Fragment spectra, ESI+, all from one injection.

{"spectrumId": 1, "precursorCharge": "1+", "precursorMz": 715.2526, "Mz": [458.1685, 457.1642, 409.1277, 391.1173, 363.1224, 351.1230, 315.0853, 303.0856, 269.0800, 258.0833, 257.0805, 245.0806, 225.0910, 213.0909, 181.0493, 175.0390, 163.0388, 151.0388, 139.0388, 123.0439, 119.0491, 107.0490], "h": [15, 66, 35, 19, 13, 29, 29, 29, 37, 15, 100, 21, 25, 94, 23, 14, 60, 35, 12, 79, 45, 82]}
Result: Best ion formula, uncertain: C43H39O10+. Estimated probability 0.77. Retention 287 s.
Fragment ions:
457.1642 = C28H25O6+
409.1277 = C23H21O7+
391.1173 = C23H19O6+
363.1224 = C22H19O5+
351.1230 = C21H19O5+
315.0853 = C17H15O6+
303.0856 = C16H15O6+
269.0800 = C16H13O4+
257.0805 = C15H13O4+
245.0806 = C14H13O4+
225.0910 = C15H13O2+
213.0909 = C14H13O2+
181.0493 = C9H9O4+
175.0390 = C10H7O3+
163.0388 = C9H7O3+
151.0388 = C8H7O3+
139.0388 = C7H7O3+
123.0439 = C7H7O2+
119.0491 = C8H7O+
107.0490 = C7H7O+

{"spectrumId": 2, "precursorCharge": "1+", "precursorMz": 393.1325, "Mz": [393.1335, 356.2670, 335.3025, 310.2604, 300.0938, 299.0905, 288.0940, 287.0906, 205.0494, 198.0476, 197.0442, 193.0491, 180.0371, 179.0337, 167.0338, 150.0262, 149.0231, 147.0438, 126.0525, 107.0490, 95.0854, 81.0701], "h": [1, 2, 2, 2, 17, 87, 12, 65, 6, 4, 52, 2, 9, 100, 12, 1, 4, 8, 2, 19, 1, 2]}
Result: [M+H]+ of C23H20O6; a weak lead is methylphelligrin A, COc1cc2c(c(O)c1Cc1ccccc1O)C(=O)CC(c1ccc(O)cc1)O2 or something close to it. Estimated probability 0.52. Retention 289 s.
Fragment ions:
393.1335 = C23H21O6+ precursor
299.0905 = C17H15O5+ (loss of C6H6O)
287.0906 = C16H15O5+
205.0494 = C11H9O4+
197.0442 = C9H9O5+
179.0337 = C9H7O4+
167.0338 = C8H7O4+
149.0231 = C8H5O3+
147.0438 = C9H7O2+
107.0490 = C7H7O+
Possible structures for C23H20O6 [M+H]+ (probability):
COc1cc(O)c(Cc2ccccc2O)c(O)c1C(=O)C=Cc1ccc(O)cc1: 17%
methylphelligrin A, COc1cc2c(c(O)c1Cc1ccccc1O)C(=O)CC(c1ccc(O)cc1)O2: 14%
Methylphelligrin B, COc1cc(O)c2c(c1Cc1ccccc1O)OC(c1ccc(O)cc1)CC2=O: 11%
COc1cc(O)c(Cc2ccccc2O)c2c1C(=O)CC(c1ccc(O)cc1)O2 (in silico): 10%
other: 48%

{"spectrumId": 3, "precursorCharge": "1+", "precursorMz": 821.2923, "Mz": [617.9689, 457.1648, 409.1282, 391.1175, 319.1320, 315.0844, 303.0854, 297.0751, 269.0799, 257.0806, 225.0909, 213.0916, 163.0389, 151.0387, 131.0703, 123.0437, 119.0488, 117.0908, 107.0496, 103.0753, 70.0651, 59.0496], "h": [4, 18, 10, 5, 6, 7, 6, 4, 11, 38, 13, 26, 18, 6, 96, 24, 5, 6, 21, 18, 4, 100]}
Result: Low-mass fragments fit 131.0703 C6H11O3+, 117.0908 C6H13O2+, 107.0496 C7H7O+, 103.0753 C5H11O2+, 59.0496 C3H7O+. No confident formula. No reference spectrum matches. Retention 291 s.

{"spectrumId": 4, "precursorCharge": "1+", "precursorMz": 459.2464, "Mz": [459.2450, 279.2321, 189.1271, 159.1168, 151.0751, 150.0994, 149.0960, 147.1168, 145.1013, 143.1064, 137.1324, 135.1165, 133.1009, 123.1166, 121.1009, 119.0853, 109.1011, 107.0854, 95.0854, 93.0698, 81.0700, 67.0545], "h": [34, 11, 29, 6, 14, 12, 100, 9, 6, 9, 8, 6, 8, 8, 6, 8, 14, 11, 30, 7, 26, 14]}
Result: Low-mass fragments fit 159.1168 C12H15+, 149.0960 C10H13O+, 147.1168 C11H15+, 145.1013 C11H13+, 143.1064 C8H15O2+, 137.1324 C10H17+, 135.1165 C10H15+, 133.1009 C10H13+, 123.1166 C9H15+, 121.1009 C9H13+, 119.0853 C9H11+, 109.1011 C8H13+, 107.0854 C8H11+, 95.0854 C7H11+, 93.0698 C7H9+, 81.0700 C6H9+, 67.0545 C5H7+. No confident formula. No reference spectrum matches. Retention 292 s.

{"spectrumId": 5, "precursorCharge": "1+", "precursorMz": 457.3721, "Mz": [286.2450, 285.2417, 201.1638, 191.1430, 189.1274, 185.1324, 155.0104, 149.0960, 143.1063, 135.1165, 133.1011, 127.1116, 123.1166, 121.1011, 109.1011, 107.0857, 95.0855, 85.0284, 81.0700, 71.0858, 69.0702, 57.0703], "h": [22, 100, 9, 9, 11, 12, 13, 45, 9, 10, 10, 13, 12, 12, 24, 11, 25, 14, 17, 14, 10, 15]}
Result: Low-mass fragments fit 149.0960 C10H13O+, 135.1165 C10H15+, 133.1011 C10H13+, 127.1116 C8H15O+, 123.1166 C9H15+, 121.1011 C9H13+, 109.1011 C8H13+, 107.0857 C8H11+, 95.0855 C7H11+, 85.0284 C4H5O2+, 81.0700 C6H9+, 71.0858 C5H11+, 69.0702 C5H9+, 57.0703 C4H9+. Formula candidates: C27H53O3S+, score 0.09. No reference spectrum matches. Retention 299 s.

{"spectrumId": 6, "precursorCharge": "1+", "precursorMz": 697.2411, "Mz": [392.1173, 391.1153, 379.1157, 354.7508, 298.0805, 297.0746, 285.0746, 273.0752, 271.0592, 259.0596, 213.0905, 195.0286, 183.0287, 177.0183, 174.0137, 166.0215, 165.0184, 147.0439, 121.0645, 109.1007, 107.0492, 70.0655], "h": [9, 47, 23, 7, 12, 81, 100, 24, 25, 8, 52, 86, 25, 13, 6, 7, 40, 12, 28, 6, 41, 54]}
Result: Low-mass fragments fit 109.1007 C8H13+, 107.0492 C7H7O+, 70.0655 C4H8N+. Commonly read as 70.0655 (proline immonium), though other structures fit. No confident formula. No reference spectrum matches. Retention 303 s.

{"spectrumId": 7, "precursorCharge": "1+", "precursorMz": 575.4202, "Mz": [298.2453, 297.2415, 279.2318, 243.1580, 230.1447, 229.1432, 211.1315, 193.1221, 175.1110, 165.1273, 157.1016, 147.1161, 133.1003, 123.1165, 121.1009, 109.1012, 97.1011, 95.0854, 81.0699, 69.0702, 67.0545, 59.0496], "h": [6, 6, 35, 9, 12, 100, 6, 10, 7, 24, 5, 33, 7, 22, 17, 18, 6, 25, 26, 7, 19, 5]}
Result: Low-mass fragments fit 165.1273 C11H17O+, 157.1016 C12H13+, 147.1161 C11H15+, 133.1003 C10H13+, 123.1165 C9H15+, 121.1009 C9H13+, 109.1012 C8H13+, 97.1011 C7H13+, 95.0854 C7H11+, 81.0699 C6H9+, 69.0702 C5H9+, 67.0545 C5H7+, 59.0496 C3H7O+. No confident formula. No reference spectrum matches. Retention 305 s.

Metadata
Sample origin: Mus musculus
Mass spectrometer: Q Exactive
Method: C18 UHPLC, Q Exactive, positive mode
Material: feces
Strain: C57BL/6N
Project: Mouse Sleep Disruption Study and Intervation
Tags: Sleep Disruption
Accession: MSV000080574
